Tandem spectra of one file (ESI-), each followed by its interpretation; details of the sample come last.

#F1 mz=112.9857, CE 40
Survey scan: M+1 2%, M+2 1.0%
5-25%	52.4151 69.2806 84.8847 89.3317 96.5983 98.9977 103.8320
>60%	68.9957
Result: [M-H]- of C2HF3O2; best candidate, uncertain: Trifluoroacetic acid, O=C(O)C(F)(F)F. Class: Carboxylic acids and derivatives. Confidence 0.60. Elutes at 6.6 min.
Candidates for C2HF3O2 [M-H]-, with the chance of each: Trifluoroacetic acid, O=C(O)C(F)(F)F: 0.60 | 2,2-difluoro-2-hydroxyacetyl fluoride, O=C(F)C(O)(F)F: 0.11 | 3,3,4-trifluorodioxetane, FC1OOC1(F)F: 0.05 | none of these: 0.24
Peaks: 68.9957 CF3- (CO2 lost)

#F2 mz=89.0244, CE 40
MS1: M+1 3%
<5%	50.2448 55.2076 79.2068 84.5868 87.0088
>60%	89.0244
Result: Ion formula C3H5O3-; adduct and structure open. A better scan would help confirm this. Elutes at 6.6 min.

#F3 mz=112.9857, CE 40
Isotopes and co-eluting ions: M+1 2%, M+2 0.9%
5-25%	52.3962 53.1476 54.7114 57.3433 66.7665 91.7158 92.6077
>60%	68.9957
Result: Likely Trifluoroacetic acid, O=C(O)C(F)(F)F (C2HF3O2, [M-H]-). Class: Carboxylic acids and derivatives. A better scan would help confirm this. Confidence 0.77. Elutes at 6.6 min.
Candidates for C2HF3O2 [M-H]-, with the chance of each: Trifluoroacetic acid, O=C(O)C(F)(F)F: 0.77 | none of these: 0.23
Peaks: 68.9957 CF3- (CO2 lost)

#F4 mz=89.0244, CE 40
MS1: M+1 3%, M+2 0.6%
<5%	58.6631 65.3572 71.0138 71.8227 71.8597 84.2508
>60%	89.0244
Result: Ion formula C3H5O3-; adduct and structure open. A better scan would help confirm this. Elutes at 6.7 min.

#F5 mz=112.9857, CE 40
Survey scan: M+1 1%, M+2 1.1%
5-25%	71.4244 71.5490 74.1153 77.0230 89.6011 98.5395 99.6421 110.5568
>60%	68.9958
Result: Ion formula C2F3O2-; adduct and structure open. A better scan would help confirm this. Much of the strong signal is not assigned to this ion. Elutes at 6.7 min.

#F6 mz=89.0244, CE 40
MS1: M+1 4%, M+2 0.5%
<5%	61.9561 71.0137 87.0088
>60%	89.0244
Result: Ion C3H5O3-, likely [M-H]- of C3H6O3; structure open. Elutes at 6.7 min.

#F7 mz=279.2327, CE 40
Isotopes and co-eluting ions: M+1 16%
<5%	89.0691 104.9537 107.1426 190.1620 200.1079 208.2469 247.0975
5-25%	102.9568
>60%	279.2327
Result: Ion formula probably C18H31O2-. Elutes at 6.8 min.

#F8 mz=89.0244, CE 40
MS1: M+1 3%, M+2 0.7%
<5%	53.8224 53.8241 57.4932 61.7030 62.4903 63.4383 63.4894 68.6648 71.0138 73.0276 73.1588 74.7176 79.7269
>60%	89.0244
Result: Ion formula C3H5O3-; adduct and structure open. A better scan would help confirm this. Elutes at 6.8 min.

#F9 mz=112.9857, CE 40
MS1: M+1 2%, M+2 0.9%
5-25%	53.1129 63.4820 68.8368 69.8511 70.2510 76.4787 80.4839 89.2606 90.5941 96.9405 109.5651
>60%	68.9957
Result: Ion formula C2F3O2-; adduct and structure open. A better scan would help confirm this. Much of the strong signal is not assigned to this ion. Elutes at 6.9 min.

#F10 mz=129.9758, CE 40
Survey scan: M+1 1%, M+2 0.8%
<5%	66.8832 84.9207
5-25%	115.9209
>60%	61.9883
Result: Likely inorganic or metal-containing ion. A better scan would help confirm this. Confidence 0.78. Elutes at 6.9 min.

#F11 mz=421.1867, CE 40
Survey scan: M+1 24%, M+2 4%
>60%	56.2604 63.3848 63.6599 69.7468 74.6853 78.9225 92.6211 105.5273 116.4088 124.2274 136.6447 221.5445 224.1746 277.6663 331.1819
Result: Ion formula probably C22H29O8-. A better scan would help confirm this. Much of the strong signal is not assigned to this ion. Elutes at 6.9 min.

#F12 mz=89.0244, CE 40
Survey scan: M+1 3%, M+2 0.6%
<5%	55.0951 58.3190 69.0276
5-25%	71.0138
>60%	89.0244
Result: Ion formula C3H5O3-; adduct and structure open. A better scan would help confirm this. Elutes at 6.9 min.

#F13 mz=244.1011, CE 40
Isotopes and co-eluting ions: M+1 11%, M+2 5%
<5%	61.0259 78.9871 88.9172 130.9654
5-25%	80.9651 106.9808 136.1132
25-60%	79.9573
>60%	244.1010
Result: Ion formula probably C11H18NO3S-. Confidence 0.64. Elutes at 7.0 min.
Peaks: 244.1010 C11H18NO3S- (precursor) | 136.1132 C9H14N- | 106.9808 C2H3O3S- | 80.9651 HO3S-

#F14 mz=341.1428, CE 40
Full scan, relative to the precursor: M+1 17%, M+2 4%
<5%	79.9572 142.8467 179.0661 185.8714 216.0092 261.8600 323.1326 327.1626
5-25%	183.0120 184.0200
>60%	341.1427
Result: Ion C17H25O5S-, likely [M-H]- of C17H26O5S; structure open. Confidence 1.00. Elutes at 7.0 min.
Candidates for C17H26O5S [M-H]-, with the chance of each: 10-(4-sulfophenyl)undecanoic acid, CC(CCCCCCCCC(=O)O)c1ccc(S(=O)(=O)O)cc1: 0.21 | 9-(4-sulfophenyl)undecanoic acid, CCC(CCCCCCCC(=O)O)c1ccc(S(=O)(=O)O)cc1: 0.05 | none of these: 0.74
Peaks: 341.1427 C17H25O5S- (precursor) | 323.1326 C17H23O4S- (H2O lost) | 184.0200 C8H8O3S-• | 183.0120 C8H7O3S-

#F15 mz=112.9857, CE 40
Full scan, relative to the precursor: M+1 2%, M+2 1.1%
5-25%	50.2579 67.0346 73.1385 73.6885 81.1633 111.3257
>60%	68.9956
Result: [M-H]- of C2HF3O2; best candidate, uncertain: Trifluoroacetic acid, O=C(O)C(F)(F)F. Class: Carboxylic acids and derivatives. A better scan would help confirm this. Confidence 0.54. Elutes at 7.1 min.
Candidates for C2HF3O2 [M-H]-, with the chance of each: Trifluoroacetic acid, O=C(O)C(F)(F)F: 0.54 | 2,2-difluoro-2-hydroxyacetyl fluoride, O=C(F)C(O)(F)F: 0.10 | 3,3,4-trifluorodioxetane, FC1OOC1(F)F: 0.05 | none of these: 0.31
Peaks: 68.9956 CF3- (CO2 lost)

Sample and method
Source: Mus musculus
Instrument: Thermo Q Exactive HF hybrid Orbitrap
This injection: material: brown adipose tissue; genotype: wild type; treatment: cold exposure 4 C; time: 2 days; method: negative mode, BEH C18
Title: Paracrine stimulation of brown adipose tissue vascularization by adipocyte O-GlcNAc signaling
